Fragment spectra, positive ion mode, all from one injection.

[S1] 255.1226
- 149.0596: 999 C9H9O2+ (C4H10O3 lost)
- 224.0373: 164
- 105.0338: 163 C7H5O+ (C6H14O4 lost)
- 169.0858: 120 C9H13O3+ (C4H6O2 lost)
- 150.0629: 116
- 141.0911: 38
-> [M+H]+ of C13H18O5; best candidate, uncertain: 2-[2-(2-hydroxyethoxy)ethoxy]ethyl benzoate, O=C(OCCOCCOCCO)c1ccccc1. Class: Benzene and substituted derivatives. RT 3.3 min.
Structure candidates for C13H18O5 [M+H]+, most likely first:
  2-[2-(2-hydroxyethoxy)ethoxy]ethyl benzoate, O=C(OCCOCCOCCO)c1ccccc1 0.60
  something else 0.40

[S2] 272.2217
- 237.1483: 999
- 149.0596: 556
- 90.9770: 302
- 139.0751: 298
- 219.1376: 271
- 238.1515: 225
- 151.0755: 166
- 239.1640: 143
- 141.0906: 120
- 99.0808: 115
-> Ion formula probably C15H30NO3+. Some main peaks are unassigned, so the spectrum may be mixed. RT 3.3 min.

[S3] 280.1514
- 280.1514: 999 precursor
- 135.0804: 179 C9H11O+ (C4H12NNaO3 lost)
- 116.0708: 139 C5H10NO2+ (C8H13NaO2 lost)
- 82.9454: 128
- 109.0649: 104 C7H9O+ (C6H14NNaO3 lost)
- 179.1061: 99 C11H15O2+ (C2H8NNaO2 lost)
- 90.9771: 91
- 234.9604: 77
- 208.1308: 76 C10H19NNaO2+ (C3H4O2 lost)
- 107.0857: 72 C8H11+ (C5H12NNaO4 lost)
-> Ion C13H23NNaO4+, likely [M+Na]+ of C13H23NO4; structure open. Another ion of the same compound would help confirm this. RT 3.3 min.

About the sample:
Study organism: Homo sapiens
MS platform: Q Exactive
Study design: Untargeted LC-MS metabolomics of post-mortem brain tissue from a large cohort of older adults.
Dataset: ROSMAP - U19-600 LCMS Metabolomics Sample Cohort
